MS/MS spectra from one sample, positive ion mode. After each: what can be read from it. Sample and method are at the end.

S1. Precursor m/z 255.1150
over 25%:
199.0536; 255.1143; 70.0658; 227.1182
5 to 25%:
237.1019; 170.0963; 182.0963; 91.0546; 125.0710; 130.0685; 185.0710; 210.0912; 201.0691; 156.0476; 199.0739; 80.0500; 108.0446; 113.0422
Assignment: Mass differences fit C4H8 to 199.0536. Low-mass fragments fit 125.0710 C6H9N2O+, 108.0446 C6H6NO+, 91.0546 C7H7+, 80.0500 C5H6N+, 70.0658 C4H8N+. Commonly read as 70.0658 (proline immonium), though other structures fit. Elutes at 9.6 min.

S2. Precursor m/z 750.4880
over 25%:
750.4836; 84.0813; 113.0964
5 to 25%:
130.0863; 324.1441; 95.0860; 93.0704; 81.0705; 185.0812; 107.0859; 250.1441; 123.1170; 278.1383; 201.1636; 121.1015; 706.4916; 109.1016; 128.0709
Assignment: Low-mass fragments fit 130.0863 C6H12NO2+, 128.0709 C6H10NO2+, 123.1170 C9H15+, 121.1015 C9H13+, 113.0964 C7H13O+, 109.1016 C8H13+, 107.0859 C8H11+, 95.0860 C7H11+, 93.0704 C7H9+, 84.0813 C5H10N+, 81.0705 C6H9+. Commonly read as 84.0813 (lysine or pipecolate immonium), though other structures fit. Elutes at 9.6 min.

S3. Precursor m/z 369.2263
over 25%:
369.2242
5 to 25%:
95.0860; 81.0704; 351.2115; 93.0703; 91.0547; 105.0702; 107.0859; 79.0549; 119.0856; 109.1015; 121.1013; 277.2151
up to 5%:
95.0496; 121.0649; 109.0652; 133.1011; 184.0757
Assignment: Low-mass fragments fit 133.1011 C10H13+, 121.1013 C9H13+, 121.0649 C8H9O+, 119.0856 C9H11+, 109.1015 C8H13+, 109.0652 C7H9O+, 107.0859 C8H11+, 105.0702 C8H9+, 95.0860 C7H11+, 95.0496 C6H7O+, 93.0703 C7H9+, 91.0547 C7H7+, 81.0704 C6H9+. Commonly read as 91.0547 (benzyl or tropylium), though other structures fit. Elutes at 9.7 min.

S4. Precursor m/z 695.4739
over 25%:
107.0859 [C8H11+]; 125.0963 [C8H13O+]; 153.0910 [C9H13O2+]; 129.0911 [C7H13O2+]; 95.0860 [C7H11+]; 123.0807 [C8H11O+]; 169.1222 [C10H17O2+]; 133.1013 [C10H13+]; 123.1169 [C9H15+]; 109.1015 [C8H13+]; 81.0705 [C6H9+]; 121.1014 [C9H13+]; 93.0704 [C7H9+]; 151.1118 [C10H15O+]; 135.0804 [C9H11O+]; 695.4766 [precursor]; 677.4629 [C39H65O9+ (loss of H2O)]; 119.0857 [C9H11+]
Assignment: Ion formula probably C39H67O10+. Elutes at 9.7 min.
Candidates for C39H66O10 [M+H]+, with the chance of each: CC1CC(C)C(O)(CO)OC1C1CC(C)C(C2(C)CCC(C3(C)CC(C)C4(OC(CC5CCC(C)C(C(C)C(=O)O)O5)CCC4C)O3)O2)O1 (0.09); COC1CC(CC2CCC(C)C(C(C)C(=O)O)O2)OC2(OC(C)(C3CCC(C)(C4OC(C5OC(O)C(C)CC5C)CC4C)O3)CC2C)C1C (0.05); CC(=CC(C)C(=O)O)CCC(O)CC1CC(O)C(C)C2(O1)OC(C)(C1CCC(C)(C3OC(C4OC(CO)C(C)CC4C)CC3C)O1)CC2C (0.04); something else (0.82)

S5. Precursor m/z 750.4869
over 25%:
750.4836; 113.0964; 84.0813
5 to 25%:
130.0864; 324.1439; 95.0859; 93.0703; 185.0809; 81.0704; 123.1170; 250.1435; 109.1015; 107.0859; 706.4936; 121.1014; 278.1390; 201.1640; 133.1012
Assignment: Low-mass fragments fit 133.1012 C10H13+, 130.0864 C6H12NO2+, 123.1170 C9H15+, 121.1014 C9H13+, 113.0964 C7H13O+, 109.1015 C8H13+, 107.0859 C8H11+, 95.0859 C7H11+, 93.0703 C7H9+, 84.0813 C5H10N+, 81.0704 C6H9+. Commonly read as 84.0813 (lysine or pipecolate immonium), though other structures fit. Tentative formulas, best first: C45H69NO6P+ 0.17. Elutes at 9.7 min.

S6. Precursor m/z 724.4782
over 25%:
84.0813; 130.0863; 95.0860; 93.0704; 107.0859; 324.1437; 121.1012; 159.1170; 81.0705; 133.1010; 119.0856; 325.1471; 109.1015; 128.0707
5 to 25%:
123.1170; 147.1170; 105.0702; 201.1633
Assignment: Tentative formulas, best first: C43H66NO8+ 0.69. The first would be C43H65NO8 as [M+H]+. Under C43H66NO8+: assigned ions: 324.1437 C16H22NO6+, 201.1633 C15H21+, 159.1170 C12H15+, 147.1170 C11H15+, 133.1010 C10H13+, 130.0863 C6H12NO2+, 128.0707 C6H10NO2+, 123.1170 C9H15+, 121.1012 C9H13+, 119.0856 C9H11+, 109.1015 C8H13+, 107.0859 C8H11+, 105.0702 C8H9+, 95.0860 C7H11+, 93.0704 C7H9+, 84.0813 C5H10N+, 81.0705 C6H9+. Elutes at 9.8 min.

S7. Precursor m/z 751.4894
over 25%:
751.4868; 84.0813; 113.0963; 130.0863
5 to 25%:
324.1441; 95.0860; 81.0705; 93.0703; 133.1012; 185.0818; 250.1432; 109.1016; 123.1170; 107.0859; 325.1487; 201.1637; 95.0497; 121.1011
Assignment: Low-mass fragments fit 133.1012 C10H13+, 130.0863 C6H12NO2+, 123.1170 C9H15+, 121.1011 C9H13+, 113.0963 C7H13O+, 109.1016 C8H13+, 107.0859 C8H11+, 95.0860 C7H11+, 95.0497 C6H7O+, 93.0703 C7H9+, 84.0813 C5H10N+, 81.0705 C6H9+. Commonly read as 84.0813 (lysine or pipecolate immonium), though other structures fit. Elutes at 9.8 min.

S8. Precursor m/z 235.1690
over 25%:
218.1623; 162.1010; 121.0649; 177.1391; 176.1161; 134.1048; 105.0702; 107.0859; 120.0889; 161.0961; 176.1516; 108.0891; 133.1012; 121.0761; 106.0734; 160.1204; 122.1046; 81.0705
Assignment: Likely formula C15H22O2 ([M+H]+, ion C15H23O2+). Much of the strong signal is not assigned to this ion. Elutes at 9.8 min.

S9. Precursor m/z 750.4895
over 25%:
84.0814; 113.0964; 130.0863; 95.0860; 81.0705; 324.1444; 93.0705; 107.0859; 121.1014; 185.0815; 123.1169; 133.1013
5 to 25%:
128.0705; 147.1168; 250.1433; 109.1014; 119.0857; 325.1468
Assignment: Low-mass fragments fit 147.1168 C11H15+, 133.1013 C10H13+, 130.0863 C6H12NO2+, 128.0705 C6H10NO2+, 123.1169 C9H15+, 121.1014 C9H13+, 119.0857 C9H11+, 113.0964 C7H13O+, 109.1014 C8H13+, 107.0859 C8H11+, 95.0860 C7H11+, 93.0705 C7H9+, 84.0814 C5H10N+, 81.0705 C6H9+. Commonly read as 84.0814 (lysine or pipecolate immonium), though other structures fit. Tentative formulas, best first: C40H68N3O10+ 0.09. Elutes at 9.9 min.

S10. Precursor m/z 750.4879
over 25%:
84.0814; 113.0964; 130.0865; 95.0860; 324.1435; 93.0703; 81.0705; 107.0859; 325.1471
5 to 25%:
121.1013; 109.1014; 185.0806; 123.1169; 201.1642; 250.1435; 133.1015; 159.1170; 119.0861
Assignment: Low-mass fragments fit 159.1170 C12H15+, 133.1015 C10H13+, 130.0865 C6H12NO2+, 123.1169 C9H15+, 121.1013 C9H13+, 119.0861 C9H11+, 113.0964 C7H13O+, 109.1014 C8H13+, 107.0859 C8H11+, 95.0860 C7H11+, 93.0703 C7H9+, 84.0814 C5H10N+, 81.0705 C6H9+. Commonly read as 84.0814 (lysine or pipecolate immonium), though other structures fit. Elutes at 9.9 min.

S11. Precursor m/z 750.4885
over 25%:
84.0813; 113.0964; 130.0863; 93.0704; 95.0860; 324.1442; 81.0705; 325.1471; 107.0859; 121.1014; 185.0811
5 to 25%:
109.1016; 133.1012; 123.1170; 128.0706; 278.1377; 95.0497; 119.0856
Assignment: Low-mass fragments fit 133.1012 C10H13+, 130.0863 C6H12NO2+, 128.0706 C6H10NO2+, 123.1170 C9H15+, 121.1014 C9H13+, 119.0856 C9H11+, 113.0964 C7H13O+, 109.1016 C8H13+, 107.0859 C8H11+, 95.0860 C7H11+, 95.0497 C6H7O+, 93.0704 C7H9+, 84.0813 C5H10N+, 81.0705 C6H9+. Commonly read as 84.0813 (lysine or pipecolate immonium), though other structures fit. Elutes at 10.0 min.

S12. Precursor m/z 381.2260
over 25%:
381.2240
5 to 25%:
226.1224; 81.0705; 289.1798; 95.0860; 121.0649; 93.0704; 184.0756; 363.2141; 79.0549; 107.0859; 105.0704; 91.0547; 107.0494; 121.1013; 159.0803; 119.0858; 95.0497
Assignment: Low-mass fragments fit 159.0803 C11H11O+, 121.1013 C9H13+, 121.0649 C8H9O+, 119.0858 C9H11+, 107.0859 C8H11+, 107.0494 C7H7O+, 105.0704 C8H9+, 95.0860 C7H11+, 95.0497 C6H7O+, 93.0704 C7H9+, 91.0547 C7H7+, 81.0705 C6H9+. Commonly read as 91.0547 (benzyl or tropylium), though other structures fit. Elutes at 10.0 min.

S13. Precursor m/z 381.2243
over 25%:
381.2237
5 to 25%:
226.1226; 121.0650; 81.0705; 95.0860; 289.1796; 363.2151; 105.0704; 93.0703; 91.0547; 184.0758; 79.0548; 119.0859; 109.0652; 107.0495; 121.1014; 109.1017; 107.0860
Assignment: Mass differences fit H2O to 363.2151. Low-mass fragments fit 121.1014 C9H13+, 121.0650 C8H9O+, 119.0859 C9H11+, 109.1017 C8H13+, 109.0652 C7H9O+, 107.0860 C8H11+, 107.0495 C7H7O+, 105.0704 C8H9+, 95.0860 C7H11+, 93.0703 C7H9+, 91.0547 C7H7+, 81.0705 C6H9+, 79.0548 C6H7+. Commonly read as 91.0547 (benzyl or tropylium), though other structures fit. Elutes at 10.0 min.

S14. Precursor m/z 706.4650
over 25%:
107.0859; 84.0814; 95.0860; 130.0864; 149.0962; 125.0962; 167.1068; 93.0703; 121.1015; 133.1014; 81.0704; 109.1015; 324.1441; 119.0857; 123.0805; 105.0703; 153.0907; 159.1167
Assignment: Tentative formulas, best first: C36H69NO10P+ 0.83. Under C36H69NO10P+: peaks explained: 324.1441 C16H22NO6+, 167.1068 C10H15O2+, 159.1167 C12H15+, 153.0907 C9H13O2+, 149.0962 C10H13O+, 133.1014 C10H13+, 130.0864 C6H12NO2+, 125.0962 C8H13O+, 123.0805 C8H11O+, 121.1015 C9H13+, 119.0857 C9H11+, 109.1015 C8H13+, 107.0859 C8H11+, 105.0703 C8H9+, 95.0860 C7H11+, 93.0703 C7H9+, 84.0814 C5H10N+, 81.0704 C6H9+. Elutes at 10.0 min.

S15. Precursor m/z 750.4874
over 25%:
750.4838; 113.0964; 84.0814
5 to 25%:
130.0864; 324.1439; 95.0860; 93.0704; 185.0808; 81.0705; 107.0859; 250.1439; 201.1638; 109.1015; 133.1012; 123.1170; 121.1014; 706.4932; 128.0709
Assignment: Low-mass fragments fit 133.1012 C10H13+, 130.0864 C6H12NO2+, 128.0709 C6H10NO2+, 123.1170 C9H15+, 121.1014 C9H13+, 113.0964 C7H13O+, 109.1015 C8H13+, 107.0859 C8H11+, 95.0860 C7H11+, 93.0704 C7H9+, 84.0814 C5H10N+, 81.0705 C6H9+. Commonly read as 84.0814 (lysine or pipecolate immonium), though other structures fit. Elutes at 10.1 min.

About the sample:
Mass spectrometer: Q Exactive
Medium: modified MYM agar
Extract: ethyl acetate
Run type: medium control
Project: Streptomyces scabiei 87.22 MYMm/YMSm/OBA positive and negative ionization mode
Tags: plant pathogen Streptomyces scabiei
